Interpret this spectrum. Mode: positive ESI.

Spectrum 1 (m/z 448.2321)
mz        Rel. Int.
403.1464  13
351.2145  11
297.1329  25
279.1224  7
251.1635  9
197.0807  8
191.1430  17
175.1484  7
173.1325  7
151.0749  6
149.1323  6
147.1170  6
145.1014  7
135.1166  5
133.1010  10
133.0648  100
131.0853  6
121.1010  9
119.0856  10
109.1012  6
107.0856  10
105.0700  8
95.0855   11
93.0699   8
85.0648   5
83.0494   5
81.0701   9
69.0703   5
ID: Tentative composition C24H34NO7+. Confidence 0.70. Observed at 5.2 min.
Assigned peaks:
  m/z 297.1329 C15H21O6+ (C9H13NO lost)
  m/z 279.1224 C15H19O5+ (C9H15NO2 lost)
  m/z 251.1635 C15H23O3+ (C9H11NO4 lost)
  m/z 197.0807 C10H13O4+
  m/z 191.1430 C13H19O+
  m/z 175.1484 C13H19+
  m/z 173.1325 C13H17+
  m/z 151.0749 C9H11O2+
  m/z 149.1323 C11H17+
  m/z 147.1170 C11H15+
  m/z 145.1014 C11H13+
  m/z 135.1166 C10H15+
  m/z 133.0648 C9H9O+
  m/z 131.0853 C10H11+
  m/z 121.1010 C9H13+
  m/z 119.0856 C9H11+
  m/z 109.1012 C8H13+
  m/z 107.0856 C8H11+
  m/z 105.0700 C8H9+
  m/z 95.0855 C7H11+
  m/z 93.0699 C7H9+
  m/z 85.0648 C5H9O+
  m/z 83.0494 C5H7O+
  m/z 81.0701 C6H9+
  m/z 69.0703 C5H9+

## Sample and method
Organism: Homo sapiens
MS platform: Q Exactive
Study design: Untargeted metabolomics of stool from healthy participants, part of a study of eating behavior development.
Method: C18 RP-UHPLC, Q Exactive, positive mode
Extract: ethanol-water (9:1)
Material: stool
Clinical group: healthy
Data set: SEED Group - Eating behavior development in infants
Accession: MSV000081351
